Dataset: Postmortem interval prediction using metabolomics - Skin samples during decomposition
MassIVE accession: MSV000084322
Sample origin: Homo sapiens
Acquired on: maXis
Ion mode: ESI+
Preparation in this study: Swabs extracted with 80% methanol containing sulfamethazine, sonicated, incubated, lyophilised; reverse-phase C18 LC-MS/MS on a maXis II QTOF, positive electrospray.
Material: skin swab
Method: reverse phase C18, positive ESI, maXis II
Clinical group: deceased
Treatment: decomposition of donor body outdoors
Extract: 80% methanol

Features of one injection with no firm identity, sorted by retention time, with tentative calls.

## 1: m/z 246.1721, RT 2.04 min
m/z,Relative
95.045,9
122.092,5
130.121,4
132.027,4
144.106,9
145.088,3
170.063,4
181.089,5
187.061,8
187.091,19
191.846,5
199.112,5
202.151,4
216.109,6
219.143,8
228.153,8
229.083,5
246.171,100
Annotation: Best ion formula, uncertain: C12H24NO4+. A better scan would help confirm this.

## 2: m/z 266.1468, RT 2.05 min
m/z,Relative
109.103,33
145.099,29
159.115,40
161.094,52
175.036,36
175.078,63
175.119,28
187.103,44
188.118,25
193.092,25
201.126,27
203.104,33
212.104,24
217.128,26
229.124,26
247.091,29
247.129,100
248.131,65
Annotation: By mass alone: 109.103 C8H13+.

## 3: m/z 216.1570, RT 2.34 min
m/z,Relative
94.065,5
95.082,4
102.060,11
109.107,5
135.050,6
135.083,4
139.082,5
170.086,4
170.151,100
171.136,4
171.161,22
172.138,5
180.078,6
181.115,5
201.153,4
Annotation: Ion formula C11H22NO3+; adduct and structure open. A better scan would help confirm this.
